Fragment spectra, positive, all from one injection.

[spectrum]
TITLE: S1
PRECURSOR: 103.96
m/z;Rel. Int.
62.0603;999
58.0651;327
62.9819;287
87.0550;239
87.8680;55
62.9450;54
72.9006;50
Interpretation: Unknown. tR 834 s.

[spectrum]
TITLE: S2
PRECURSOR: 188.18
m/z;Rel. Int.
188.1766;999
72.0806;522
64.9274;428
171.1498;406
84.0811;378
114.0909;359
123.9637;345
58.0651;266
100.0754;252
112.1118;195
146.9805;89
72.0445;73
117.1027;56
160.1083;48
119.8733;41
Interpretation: Unassigned. tR 838 s.

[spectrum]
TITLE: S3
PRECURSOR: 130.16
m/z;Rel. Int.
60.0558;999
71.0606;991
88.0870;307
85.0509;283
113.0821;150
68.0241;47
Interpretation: Unknown. tR 839 s.

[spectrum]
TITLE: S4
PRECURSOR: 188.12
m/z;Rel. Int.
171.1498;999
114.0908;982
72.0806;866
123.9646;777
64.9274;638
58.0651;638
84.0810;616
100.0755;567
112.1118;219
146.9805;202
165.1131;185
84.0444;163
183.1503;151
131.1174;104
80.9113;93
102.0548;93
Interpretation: By mass alone: 112.1118 C7H14N+, 84.0810 C5H10N+, 72.0806 C4H10N+, 58.0651 C3H8N+. Often a marker: 84.0810 (lysine or pipecolate immonium); isomers are possible. tR 837 s.

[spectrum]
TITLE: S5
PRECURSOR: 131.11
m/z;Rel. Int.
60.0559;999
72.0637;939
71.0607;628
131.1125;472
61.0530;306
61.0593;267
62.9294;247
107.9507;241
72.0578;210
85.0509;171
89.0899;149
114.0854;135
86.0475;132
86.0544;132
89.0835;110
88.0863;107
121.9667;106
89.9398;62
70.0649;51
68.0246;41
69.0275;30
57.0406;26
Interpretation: No confident match or formula. tR 837 s.

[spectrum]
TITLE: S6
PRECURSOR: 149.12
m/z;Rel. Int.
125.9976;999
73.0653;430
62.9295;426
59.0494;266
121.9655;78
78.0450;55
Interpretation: No annotation. tR 840 s.

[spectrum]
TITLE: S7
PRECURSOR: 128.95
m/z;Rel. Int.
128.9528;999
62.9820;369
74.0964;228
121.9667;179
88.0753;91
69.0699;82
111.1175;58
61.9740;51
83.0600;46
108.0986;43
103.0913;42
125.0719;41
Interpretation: No annotation. tR 841 s.

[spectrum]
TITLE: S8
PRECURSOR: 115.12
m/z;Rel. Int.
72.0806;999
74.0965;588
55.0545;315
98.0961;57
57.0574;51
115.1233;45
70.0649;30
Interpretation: Not annotated. tR 838 s.

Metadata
Organism: Homo sapiens
MS platform: Q Exactive
Extract: chloroform/methanol/water (1:3:1)
Material: urine
Method: pHILIC, Q Exactive, positive mode MS/MS
Clinical group: resistant hypertension patients
Smoking: NonSmoker
Dataset: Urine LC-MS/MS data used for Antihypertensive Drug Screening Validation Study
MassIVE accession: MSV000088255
